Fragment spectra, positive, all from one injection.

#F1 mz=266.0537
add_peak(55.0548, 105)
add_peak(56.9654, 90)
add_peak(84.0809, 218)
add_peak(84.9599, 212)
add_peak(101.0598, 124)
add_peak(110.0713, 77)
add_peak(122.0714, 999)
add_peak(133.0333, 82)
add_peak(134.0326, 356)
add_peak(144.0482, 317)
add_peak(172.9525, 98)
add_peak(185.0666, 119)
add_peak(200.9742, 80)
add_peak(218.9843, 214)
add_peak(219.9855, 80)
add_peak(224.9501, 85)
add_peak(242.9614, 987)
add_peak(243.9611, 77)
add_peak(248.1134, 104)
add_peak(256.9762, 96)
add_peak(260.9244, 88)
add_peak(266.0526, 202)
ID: Low-mass fragments fit 122.0714 C6H8N3+, 110.0713 C5H8N3+, 101.0598 C5H9O2+, 84.0809 C5H10N+, 55.0548 C4H7+. No confident formula. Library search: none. RT 0.3 min.

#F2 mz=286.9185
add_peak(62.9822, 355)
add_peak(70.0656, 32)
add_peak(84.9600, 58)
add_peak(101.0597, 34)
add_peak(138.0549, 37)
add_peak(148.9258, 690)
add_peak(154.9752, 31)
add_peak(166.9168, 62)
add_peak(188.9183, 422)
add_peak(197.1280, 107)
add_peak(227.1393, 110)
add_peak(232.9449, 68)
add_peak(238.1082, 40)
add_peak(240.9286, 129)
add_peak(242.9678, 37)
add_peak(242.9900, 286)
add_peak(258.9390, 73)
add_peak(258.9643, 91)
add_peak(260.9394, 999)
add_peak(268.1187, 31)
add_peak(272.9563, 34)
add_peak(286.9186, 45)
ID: Likely inorganic or metal-containing ion. RT 0.3 min.

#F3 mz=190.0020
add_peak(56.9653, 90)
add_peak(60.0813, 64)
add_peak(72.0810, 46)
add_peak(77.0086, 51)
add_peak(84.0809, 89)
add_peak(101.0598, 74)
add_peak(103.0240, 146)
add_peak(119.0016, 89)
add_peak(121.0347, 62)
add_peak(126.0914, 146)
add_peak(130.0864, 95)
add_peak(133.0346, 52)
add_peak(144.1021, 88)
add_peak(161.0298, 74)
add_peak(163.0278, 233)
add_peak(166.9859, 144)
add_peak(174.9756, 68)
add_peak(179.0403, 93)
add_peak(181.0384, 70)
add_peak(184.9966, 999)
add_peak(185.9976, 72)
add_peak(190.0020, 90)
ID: No confident formula. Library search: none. RT 0.3 min.

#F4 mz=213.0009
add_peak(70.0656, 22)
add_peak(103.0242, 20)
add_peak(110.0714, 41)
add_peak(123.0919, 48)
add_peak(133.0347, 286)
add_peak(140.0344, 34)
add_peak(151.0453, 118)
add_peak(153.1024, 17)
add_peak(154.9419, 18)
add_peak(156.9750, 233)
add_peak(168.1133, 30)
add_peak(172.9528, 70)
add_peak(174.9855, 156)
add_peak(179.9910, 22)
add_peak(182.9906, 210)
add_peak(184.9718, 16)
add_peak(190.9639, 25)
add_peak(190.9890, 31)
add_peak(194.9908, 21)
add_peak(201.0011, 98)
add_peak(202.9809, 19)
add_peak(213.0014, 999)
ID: Mass differences fit CH2O to 182.9906, HPO3 to 133.0347. No confident formula. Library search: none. RT 0.3 min.

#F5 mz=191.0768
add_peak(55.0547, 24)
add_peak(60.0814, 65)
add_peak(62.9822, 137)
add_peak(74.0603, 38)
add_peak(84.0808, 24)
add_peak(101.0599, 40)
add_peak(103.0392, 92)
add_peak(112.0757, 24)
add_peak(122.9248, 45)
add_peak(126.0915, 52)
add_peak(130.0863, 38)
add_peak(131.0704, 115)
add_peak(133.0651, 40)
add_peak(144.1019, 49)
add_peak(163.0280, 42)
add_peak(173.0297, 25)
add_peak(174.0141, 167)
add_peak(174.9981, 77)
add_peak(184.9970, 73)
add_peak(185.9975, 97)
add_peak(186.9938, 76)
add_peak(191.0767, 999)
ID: No confident formula. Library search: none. RT 0.3 min.

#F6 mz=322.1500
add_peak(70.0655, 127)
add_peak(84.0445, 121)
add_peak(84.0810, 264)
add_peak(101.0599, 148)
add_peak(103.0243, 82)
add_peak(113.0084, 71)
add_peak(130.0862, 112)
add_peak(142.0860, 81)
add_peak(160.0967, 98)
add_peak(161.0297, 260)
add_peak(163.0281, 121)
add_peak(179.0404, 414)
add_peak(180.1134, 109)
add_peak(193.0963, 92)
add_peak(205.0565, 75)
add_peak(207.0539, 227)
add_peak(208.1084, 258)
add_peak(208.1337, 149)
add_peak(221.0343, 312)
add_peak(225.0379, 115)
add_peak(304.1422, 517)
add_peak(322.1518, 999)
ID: Ion formula C13H24NO8+; adduct and structure open. This scan alone may not settle the call. RT 0.3 min.

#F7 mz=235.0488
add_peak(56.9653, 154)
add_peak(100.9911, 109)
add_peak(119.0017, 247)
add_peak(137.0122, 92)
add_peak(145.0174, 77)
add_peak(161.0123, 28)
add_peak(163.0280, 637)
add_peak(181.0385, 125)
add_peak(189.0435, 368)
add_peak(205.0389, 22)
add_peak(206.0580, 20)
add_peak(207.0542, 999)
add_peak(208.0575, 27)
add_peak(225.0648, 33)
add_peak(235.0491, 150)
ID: Likely metal adduct ion. RT 0.4 min.

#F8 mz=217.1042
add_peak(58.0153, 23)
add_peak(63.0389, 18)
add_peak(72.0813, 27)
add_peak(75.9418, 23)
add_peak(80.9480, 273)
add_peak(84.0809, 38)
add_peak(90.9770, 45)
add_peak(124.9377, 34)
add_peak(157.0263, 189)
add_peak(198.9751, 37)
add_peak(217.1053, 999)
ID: Low-mass fragments fit 84.0809 C5H10N+. No confident formula. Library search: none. RT 0.2 min.

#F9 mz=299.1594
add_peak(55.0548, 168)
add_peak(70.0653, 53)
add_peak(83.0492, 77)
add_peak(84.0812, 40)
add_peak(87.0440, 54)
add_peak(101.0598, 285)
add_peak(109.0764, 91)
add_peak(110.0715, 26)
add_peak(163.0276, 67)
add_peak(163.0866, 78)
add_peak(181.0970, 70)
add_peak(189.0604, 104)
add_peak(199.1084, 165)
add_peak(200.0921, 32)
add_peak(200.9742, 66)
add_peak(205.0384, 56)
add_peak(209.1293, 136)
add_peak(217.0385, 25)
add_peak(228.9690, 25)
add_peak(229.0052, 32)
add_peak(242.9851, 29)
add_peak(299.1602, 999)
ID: Tentative formulas, best first: C14H23N2O5+ (68% of fragment height). If right, neutral C14H22N2O5, [M+H]+. If C14H23N2O5+: assigned ions: 209.1293 C11H17N2O2+, 200.0921 C9H14NO4+, 199.1084 C9H15N2O3+, 181.0970 C9H13N2O2+, 163.0866 C9H11N2O+, 109.0764 C6H9N2+, 101.0598 C5H9O2+, 87.0440 C4H7O2+, 84.0812 C5H10N+, 83.0492 C5H7O+, 70.0653 C4H8N+, 55.0548 C4H7+. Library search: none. RT 0.3 min.

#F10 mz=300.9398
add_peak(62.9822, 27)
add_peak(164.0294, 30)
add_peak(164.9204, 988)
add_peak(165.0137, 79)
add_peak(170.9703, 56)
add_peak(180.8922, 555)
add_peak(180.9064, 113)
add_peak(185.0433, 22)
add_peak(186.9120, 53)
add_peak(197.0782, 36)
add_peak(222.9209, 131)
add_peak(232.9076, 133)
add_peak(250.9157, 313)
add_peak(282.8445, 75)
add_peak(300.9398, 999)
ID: Likely inorganic or metal-containing ion. RT 0.2 min.

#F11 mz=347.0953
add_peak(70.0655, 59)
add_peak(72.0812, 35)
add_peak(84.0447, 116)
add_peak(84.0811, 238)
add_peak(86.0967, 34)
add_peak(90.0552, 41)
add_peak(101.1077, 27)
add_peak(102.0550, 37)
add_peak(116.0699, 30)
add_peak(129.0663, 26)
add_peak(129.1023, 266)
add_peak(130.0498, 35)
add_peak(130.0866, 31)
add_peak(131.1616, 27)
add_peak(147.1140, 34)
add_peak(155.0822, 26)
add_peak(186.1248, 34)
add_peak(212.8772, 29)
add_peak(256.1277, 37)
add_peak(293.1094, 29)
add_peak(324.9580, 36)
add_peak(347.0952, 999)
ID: Low-mass fragments fit 155.0822 C7H11N2O2+, 130.0866 C6H12NO2+, 130.0498 C5H8NO3+, 129.1023 C6H13N2O+, 129.0663 C5H9N2O2+, 102.0550 C4H8NO2+, 101.1077 C5H13N2+, 90.0552 C3H8NO2+, 86.0967 C5H12N+, 84.0811 C5H10N+, 84.0447 C4H6NO+, 72.0812 C4H10N+, 70.0655 C4H8N+. No confident formula. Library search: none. RT 0.3 min.

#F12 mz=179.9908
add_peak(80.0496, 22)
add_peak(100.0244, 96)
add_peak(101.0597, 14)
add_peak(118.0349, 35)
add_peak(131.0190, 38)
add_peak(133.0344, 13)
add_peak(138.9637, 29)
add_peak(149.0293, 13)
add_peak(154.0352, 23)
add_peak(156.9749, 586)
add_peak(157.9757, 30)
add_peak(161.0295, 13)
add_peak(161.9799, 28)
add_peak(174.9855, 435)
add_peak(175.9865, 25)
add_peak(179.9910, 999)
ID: Likely inorganic or metal-containing ion. RT 0.3 min.

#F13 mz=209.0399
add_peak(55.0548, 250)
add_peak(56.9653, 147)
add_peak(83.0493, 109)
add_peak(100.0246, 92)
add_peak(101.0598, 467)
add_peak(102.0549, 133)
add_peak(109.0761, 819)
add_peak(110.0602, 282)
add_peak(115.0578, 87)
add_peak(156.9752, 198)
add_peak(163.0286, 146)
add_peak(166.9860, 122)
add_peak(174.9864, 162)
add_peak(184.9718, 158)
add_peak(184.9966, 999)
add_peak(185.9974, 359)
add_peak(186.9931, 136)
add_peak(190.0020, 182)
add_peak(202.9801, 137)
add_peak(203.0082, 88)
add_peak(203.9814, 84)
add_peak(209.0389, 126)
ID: Low-mass fragments fit 110.0602 C6H8NO+, 83.0493 C5H7O+, 55.0548 C4H7+. No confident formula. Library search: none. RT 0.3 min.

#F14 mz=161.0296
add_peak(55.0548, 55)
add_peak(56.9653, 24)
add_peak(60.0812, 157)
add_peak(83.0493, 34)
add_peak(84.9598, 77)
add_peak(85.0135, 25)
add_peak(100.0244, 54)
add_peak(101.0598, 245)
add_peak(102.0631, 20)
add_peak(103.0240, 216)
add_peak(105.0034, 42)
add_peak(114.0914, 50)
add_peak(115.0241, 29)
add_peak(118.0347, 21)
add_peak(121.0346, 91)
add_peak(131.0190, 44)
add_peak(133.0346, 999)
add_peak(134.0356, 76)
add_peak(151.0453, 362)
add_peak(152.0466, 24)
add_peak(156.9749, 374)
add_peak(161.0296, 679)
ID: Reads as magnesium adduct ion (MgC4H9O5+). RT 0.3 min.

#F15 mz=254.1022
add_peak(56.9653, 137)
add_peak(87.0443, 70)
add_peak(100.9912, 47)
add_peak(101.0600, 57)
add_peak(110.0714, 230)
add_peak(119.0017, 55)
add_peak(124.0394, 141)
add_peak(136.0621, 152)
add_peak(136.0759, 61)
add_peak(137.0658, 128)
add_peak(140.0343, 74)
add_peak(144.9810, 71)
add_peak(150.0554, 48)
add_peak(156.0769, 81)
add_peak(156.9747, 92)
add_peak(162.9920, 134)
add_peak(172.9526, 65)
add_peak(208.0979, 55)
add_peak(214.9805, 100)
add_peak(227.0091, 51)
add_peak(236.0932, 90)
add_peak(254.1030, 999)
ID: Ion formula C12H16NO5+; adduct and structure open. This scan alone may not settle the call. RT 0.3 min.

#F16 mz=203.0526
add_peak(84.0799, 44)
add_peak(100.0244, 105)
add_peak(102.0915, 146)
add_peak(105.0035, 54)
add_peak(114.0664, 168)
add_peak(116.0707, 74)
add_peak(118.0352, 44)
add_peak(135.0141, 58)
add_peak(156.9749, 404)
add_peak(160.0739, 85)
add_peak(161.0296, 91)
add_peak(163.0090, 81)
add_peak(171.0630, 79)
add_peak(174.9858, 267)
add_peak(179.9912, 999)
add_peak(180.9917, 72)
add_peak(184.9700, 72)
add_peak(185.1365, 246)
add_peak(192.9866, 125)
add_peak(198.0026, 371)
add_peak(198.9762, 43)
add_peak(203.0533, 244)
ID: Ion formula probably C6H12NaO6+. Some main peaks are unassigned, so the spectrum may be mixed. RT 0.3 min.

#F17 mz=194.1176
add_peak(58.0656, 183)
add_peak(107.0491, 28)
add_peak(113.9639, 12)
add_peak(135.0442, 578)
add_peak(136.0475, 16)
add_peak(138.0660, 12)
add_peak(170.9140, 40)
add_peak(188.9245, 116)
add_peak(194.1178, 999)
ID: [M]+ of C11H16NO2; a weak lead is (4-carboxyphenyl)methyl-trimethylazanium, C[N+](C)(C)Cc1ccc(C(=O)O)cc1 or something close to it. Class: Benzene and substituted derivatives. RT 0.0 min.
Ranked candidates for C11H16NO2 [M]+: (4-carboxyphenyl)methyl-trimethylazanium, C[N+](C)(C)Cc1ccc(C(=O)O)cc1: 39%; (3-carboxyphenyl)methyl-trimethylazanium, C[N+](C)(C)Cc1cccc(C(=O)O)c1: 3%; none of these: 58%
Peak formulas, by exact mass: m/z 58.0656 C3H8N+; m/z 107.0491 C7H7O+; m/z 135.0442 C8H7O2+; m/z 194.1178 precursor

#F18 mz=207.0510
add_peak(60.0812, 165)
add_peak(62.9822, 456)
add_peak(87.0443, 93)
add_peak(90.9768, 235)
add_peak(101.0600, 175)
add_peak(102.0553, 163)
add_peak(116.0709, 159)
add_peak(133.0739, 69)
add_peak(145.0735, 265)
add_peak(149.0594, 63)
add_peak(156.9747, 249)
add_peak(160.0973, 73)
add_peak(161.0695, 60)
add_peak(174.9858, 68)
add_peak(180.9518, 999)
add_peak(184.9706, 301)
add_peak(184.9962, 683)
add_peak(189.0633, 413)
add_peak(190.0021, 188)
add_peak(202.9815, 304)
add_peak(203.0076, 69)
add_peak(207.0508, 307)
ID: Low-mass fragments fit 102.0553 C4H8NO2+, 101.0600 C5H9O2+, 87.0443 C4H7O2+. No confident formula. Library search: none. RT 0.3 min.

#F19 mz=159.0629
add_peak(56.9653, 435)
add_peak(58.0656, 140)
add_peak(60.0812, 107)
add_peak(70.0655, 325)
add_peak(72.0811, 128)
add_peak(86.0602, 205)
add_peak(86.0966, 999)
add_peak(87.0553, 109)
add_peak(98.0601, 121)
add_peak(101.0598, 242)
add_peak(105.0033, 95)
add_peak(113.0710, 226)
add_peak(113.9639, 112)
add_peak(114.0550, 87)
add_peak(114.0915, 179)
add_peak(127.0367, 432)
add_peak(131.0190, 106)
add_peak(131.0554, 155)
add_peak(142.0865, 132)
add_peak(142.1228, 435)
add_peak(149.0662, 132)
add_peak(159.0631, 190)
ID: Mass differences fit CH4O to 127.0367. Low-mass fragments fit 114.0550 C5H8NO2+, 113.0710 C5H9N2O+, 87.0553 C3H7N2O+, 86.0602 C4H8NO+. No confident formula. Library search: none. RT 0.4 min.

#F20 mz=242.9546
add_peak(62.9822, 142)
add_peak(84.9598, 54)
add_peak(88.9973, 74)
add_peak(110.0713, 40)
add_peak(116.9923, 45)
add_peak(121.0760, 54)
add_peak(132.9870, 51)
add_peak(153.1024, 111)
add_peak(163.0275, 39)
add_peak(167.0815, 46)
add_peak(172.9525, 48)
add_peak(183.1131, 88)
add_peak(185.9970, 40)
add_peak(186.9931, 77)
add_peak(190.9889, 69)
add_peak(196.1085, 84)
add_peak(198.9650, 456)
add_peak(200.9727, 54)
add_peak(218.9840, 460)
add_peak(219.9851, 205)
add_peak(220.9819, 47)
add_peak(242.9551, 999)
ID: Ion formula probably C5H8O5PS2+. This ion alone may not settle the call. RT 0.3 min.

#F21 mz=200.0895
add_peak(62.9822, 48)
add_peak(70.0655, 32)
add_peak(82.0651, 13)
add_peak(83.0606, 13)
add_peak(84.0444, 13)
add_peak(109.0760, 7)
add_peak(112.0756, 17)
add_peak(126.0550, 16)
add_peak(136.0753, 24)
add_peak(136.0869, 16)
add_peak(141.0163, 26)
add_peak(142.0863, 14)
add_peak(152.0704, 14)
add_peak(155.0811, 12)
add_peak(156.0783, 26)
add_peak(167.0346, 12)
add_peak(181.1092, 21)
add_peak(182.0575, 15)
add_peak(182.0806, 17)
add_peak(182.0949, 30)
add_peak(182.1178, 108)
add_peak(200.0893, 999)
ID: Ion formula probably C7H15NNaO4+. This ion alone may not settle the call. RT 0.2 min.

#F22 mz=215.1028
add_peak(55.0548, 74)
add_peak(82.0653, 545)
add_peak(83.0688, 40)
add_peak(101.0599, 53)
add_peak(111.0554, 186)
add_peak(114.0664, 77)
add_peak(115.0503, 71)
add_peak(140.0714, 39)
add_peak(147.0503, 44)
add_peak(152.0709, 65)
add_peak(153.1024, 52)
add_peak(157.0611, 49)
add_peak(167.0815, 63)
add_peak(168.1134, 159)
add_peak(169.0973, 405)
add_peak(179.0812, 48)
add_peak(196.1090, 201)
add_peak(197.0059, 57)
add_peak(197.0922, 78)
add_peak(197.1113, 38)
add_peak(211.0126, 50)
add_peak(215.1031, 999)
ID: Likely formula C9H14N2O4 ([M+H]+, ion C9H15N2O4+). Class: Carboxylic acids and derivatives. RT 0.3 min.
Peak formulas, by exact mass: m/z 55.0548 C4H7+; m/z 82.0653 C5H8N+; m/z 101.0599 C5H9O2+; m/z 111.0554 C5H7N2O+; m/z 115.0503 C4H7N2O2+; m/z 140.0714 C7H10NO2+; m/z 152.0709 C8H10NO2+; m/z 153.1024 C8H13N2O+; m/z 157.0611 C6H9N2O3+; m/z 167.0815 C8H11N2O2+; m/z 169.0973 C8H13N2O2+; m/z 179.0812 C9H11N2O2+; m/z 197.0922 C9H13N2O3+; m/z 215.1031 precursor

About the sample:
Organism or sample type: Homo sapiens
Instrument: Q Exactive
Extract: 50% ethanol
Material: feces
Method: C18 RP-UHPLC Q Exactive positive
Swab type: S1
Dataset: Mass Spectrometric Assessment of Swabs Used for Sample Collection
